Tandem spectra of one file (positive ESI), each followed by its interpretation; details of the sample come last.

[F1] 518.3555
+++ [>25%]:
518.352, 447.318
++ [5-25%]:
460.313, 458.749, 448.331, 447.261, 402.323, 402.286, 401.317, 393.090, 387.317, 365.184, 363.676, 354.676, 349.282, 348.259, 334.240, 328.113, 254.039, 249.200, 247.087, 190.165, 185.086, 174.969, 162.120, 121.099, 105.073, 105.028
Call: No annotation. RT 6.6 min.

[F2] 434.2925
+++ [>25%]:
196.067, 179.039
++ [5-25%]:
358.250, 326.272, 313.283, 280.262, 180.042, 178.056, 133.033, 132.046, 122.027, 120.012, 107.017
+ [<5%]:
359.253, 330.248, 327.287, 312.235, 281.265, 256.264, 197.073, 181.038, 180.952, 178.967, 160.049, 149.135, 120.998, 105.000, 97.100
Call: Likely formula C22H43NO5S ([M+H]+, ion C22H44NO5S+). Confidence 0.89. RT 6.5 min.
Structure candidates for C22H43NO5S [M+H]+, most likely first: 0.20 CCCCCCCCCCCCCCCC(=O)NC(CSCC(O)CO)C(=O)O; 0.07 CCCCCCCCCCCCCCCC(=O)NC(CSC(C)C(O)O)C(=O)O; 0.05 4-ethylsulfonyl-2-(hexadecanoylamino)butanoic acid, CCCCCCCCCCCCCCCC(=O)NC(CCS(=O)(=O)CC)C(=O)O; 0.04 CCCCCCCCCCCCCCCC(=O)NC(CSC(CO)CO)C(=O)O; 0.64 not listed
Fragment ions: 107.017: C3H7O2S+; 120.012: C3H6NO2S+; 122.027: C3H8NO2S+; 132.046: C5H10NOS+; 133.033: C5H9O2S+; 280.262: C18H34NO+ loss of C4H10O4S

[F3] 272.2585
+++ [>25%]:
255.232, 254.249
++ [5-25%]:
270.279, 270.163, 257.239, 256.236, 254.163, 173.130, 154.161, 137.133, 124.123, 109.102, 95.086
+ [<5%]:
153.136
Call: Likely formula C16H33NO2 ([M+H]+, ion C16H34NO2+). Confidence 0.95. RT 6.2 min.
Structure candidates for C16H33NO2 [M+H]+, most likely first: 0.30 Myristoyl Ethanolamide, CCCCCCCCCCCCCC(=O)NCCO; 0.03 N-(1-hydroxyethyl)tetradecanamide, CCCCCCCCCCCCCC(=O)NC(C)O; 0.03 N-(3-hydroxypropyl)tridecanamide, CCCCCCCCCCCCC(=O)NCCCO; 0.64 not listed
Fragment ions: 95.086: C7H11+ loss of C9H23NO2; 109.102: C8H13+ loss of C8H21NO2; 137.133: C10H17+ loss of C6H17NO2; 254.249: C16H32NO+ loss of H2O; 255.232: C16H31O2+ loss of NH3

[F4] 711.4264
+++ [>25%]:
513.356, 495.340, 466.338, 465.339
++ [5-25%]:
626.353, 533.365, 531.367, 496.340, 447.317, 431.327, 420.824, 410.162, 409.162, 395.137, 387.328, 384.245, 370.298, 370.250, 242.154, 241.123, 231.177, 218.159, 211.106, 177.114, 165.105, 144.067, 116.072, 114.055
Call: Losses from the precursor: C6H12O6 to 531.367. By mass alone: 114.055 C5H8NO2+. RT 5.0 min.

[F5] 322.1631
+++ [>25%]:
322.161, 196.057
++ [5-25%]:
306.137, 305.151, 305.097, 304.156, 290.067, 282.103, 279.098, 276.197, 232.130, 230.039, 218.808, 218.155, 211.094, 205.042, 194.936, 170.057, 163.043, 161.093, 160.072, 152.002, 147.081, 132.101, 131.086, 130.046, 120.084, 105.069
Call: Best ion formula, uncertain: C15H25NNaO5+. Another ion of the same compound would help confirm this. Confidence 0.85. RT 3.5 min.
Fragment ions: 105.069: C8H9+; 131.086: C10H11+ loss of C5H14NNaO5; 132.101: C6H14NO2+ loss of C9H11NaO3; 147.081: C10H11O+ loss of C5H14NNaO4; 160.072: C8H11NNaO+ loss of C7H14O4; 161.093: C9H14NaO+ loss of C6H11NO4; 196.057: C7H11NNaO4+ loss of C8H14O; 211.094: C9H16NaO4+ loss of C6H9NO; 218.155: C14H20NO+ loss of CH5NaO4; 232.130: C12H19NNaO2+ loss of C3H6O3; 322.161: precursor

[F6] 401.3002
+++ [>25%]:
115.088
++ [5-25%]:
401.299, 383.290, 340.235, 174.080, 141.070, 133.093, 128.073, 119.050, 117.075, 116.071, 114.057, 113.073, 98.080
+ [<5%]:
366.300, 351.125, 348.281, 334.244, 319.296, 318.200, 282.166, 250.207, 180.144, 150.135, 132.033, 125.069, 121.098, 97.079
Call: Likely formula C21H40N2O5 ([M+H]+, ion C21H41N2O5+). RT 4.9 min.

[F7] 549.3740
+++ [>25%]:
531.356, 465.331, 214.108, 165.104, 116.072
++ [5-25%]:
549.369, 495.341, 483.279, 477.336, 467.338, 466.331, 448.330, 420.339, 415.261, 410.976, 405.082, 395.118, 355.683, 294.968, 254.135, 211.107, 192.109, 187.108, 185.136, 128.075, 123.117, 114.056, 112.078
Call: Losses from the precursor: 3 H2O to 495.341. By mass alone: 123.117 C9H15+, 116.072 C5H10NO2+. RT 5.2 min.

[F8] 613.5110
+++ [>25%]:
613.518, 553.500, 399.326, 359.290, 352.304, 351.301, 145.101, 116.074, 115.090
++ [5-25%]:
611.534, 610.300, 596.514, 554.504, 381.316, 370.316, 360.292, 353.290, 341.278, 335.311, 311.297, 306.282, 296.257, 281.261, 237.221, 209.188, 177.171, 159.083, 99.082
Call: By mass alone: 145.101 C11H13+, 99.082 C6H11O+. RT 7.3 min.

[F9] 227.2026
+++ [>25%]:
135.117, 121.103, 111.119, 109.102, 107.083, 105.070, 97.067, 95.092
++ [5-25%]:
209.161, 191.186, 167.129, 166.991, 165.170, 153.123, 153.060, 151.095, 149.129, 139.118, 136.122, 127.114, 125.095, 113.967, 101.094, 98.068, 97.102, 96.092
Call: By mass alone: 109.102 C8H13+, 97.102 C7H13+. RT 6.1 min.

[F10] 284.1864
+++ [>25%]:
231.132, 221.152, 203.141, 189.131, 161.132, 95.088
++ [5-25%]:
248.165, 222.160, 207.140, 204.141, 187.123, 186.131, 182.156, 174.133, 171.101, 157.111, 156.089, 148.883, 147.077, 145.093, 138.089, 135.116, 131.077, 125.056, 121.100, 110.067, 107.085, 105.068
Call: Best ion formula, uncertain: C15H26NO4+. Some main peaks are unassigned, so the spectrum may be mixed. RT 4.0 min.

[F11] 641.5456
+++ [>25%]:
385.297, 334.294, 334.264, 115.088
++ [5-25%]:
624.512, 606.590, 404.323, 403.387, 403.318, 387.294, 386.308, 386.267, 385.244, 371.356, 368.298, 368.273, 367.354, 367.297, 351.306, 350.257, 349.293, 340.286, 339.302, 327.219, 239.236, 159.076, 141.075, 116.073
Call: By mass alone: 115.088 C5H11N2O+. RT 6.8 min.

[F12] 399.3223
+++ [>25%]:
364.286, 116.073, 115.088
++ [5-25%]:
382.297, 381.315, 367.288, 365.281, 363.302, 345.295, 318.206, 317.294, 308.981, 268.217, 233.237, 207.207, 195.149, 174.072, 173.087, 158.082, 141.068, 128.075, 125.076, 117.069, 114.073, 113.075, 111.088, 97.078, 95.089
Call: Losses from the precursor: NH3 to 382.297, H2O + NH3 to 364.286. By mass alone: 115.088 C5H11N2O+. RT 5.2 min.

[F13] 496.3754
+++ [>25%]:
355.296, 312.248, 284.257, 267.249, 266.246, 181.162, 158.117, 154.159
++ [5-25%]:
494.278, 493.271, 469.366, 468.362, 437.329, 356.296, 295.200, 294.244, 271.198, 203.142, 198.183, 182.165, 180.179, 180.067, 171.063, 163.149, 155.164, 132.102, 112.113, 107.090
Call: Losses from the precursor: HCN to 469.366. By mass alone: 154.159 C10H20N+. RT 6.6 min.

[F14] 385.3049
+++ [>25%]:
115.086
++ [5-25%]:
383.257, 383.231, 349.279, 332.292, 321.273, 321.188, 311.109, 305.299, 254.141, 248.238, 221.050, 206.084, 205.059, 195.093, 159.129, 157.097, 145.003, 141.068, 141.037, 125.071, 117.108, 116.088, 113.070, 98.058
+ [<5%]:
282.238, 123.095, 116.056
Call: By mass alone: 115.086 C5H11N2O+. Formula candidates: C21H41N2O4+ 0.40. RT 6.1 min.

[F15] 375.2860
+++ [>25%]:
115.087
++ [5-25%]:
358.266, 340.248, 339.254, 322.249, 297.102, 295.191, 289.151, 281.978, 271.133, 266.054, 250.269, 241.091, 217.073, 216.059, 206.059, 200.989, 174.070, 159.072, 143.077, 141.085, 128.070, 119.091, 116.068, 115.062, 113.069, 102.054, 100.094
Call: By mass alone: 115.087 C5H11N2O+, 102.054 C4H8NO2+. RT 4.7 min.

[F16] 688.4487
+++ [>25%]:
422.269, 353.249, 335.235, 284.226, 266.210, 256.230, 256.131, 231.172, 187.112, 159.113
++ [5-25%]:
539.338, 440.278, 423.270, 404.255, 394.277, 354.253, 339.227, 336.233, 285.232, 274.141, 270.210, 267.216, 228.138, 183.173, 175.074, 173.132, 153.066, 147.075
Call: By mass alone: 173.132 C13H17+, 147.075 C5H11N2O3+. RT 5.7 min.

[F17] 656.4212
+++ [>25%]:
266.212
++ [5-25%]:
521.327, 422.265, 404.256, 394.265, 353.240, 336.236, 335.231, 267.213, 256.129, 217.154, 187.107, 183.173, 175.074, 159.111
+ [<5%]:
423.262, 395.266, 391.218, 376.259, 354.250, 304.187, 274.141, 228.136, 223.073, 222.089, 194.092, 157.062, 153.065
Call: Tentatively Stephensiolide G, CCCCCCCCCCCC(=O)NC1C(=O)NC(CO)C(=O)NC(CO)C(=O)NC(C(C)C)C(=O)NC(C(C)C)C(=O)OC1C or a related isomer (C32H57N5O9, [M+H]+). Confidence 0.51. RT 5.7 min.
Structure candidates for C32H57N5O9 [M+H]+, most likely first: 0.37 Stephensiolide G, CCCCCCCCCCCC(=O)NC1C(=O)NC(CO)C(=O)NC(CO)C(=O)NC(C(C)C)C(=O)NC(C(C)C)C(=O)OC1C; 0.63 not listed
Fragment ions: 157.062: C6H9N2O3+; 183.173: C12H23O+; 187.107: C8H15N2O3+; 194.092: C9H12N3O2+; 217.154: C10H21N2O3+; 256.129: C11H18N3O4+; 266.212: C16H28NO2+; 335.231: C19H31N2O3+; 394.265: C16H36N5O6+; 404.256: C22H34N3O4+; 422.265: C22H36N3O5+

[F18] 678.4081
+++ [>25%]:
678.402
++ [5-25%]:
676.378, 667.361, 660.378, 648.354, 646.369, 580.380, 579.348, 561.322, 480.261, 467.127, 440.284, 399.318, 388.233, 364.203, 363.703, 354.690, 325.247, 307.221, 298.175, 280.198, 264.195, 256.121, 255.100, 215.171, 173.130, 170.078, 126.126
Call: Likely formula C32H57N5O9 ([M+Na]+, ion C32H57N5NaO9+). Another ion of the same compound would help confirm this. Confidence 0.71. RT 5.7 min.
Fragment ions: 126.126: C8H16N+; 170.078: C6H13NNaO3+; 264.195: C16H26NO2+; 307.221: C14H31N2O5+; 561.322: C27H46N4NaO7+ loss of C5H11NO2; 648.354: C30H51N5NaO9+ loss of C2H6; 678.402: precursor

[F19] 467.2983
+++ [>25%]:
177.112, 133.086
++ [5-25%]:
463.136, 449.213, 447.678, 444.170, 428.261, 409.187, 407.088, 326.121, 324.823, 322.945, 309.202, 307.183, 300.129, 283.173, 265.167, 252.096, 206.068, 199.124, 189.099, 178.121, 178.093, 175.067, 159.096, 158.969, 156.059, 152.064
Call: Best ion formula, uncertain: C26H43O7+. Some main peaks are unassigned, so the spectrum may be mixed. RT 3.6 min.

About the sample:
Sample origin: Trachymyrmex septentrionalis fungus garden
Instrument: maXis
Study design: Fungus gardens of the ant Trachymyrmex septentrionalis were extracted and profiled by LC-MS/MS for metabolomics. Samples are numbered fungus garden extracts with no explicit treatment groups, alongside methanol blanks and standard mixes.
Material: fungus garden
Extract: DCM:MeOH 2:1
Method: C18 UHPLC, maXis Q-TOF ESI
Study: 20180213 NSF FGA metadata MassIVE
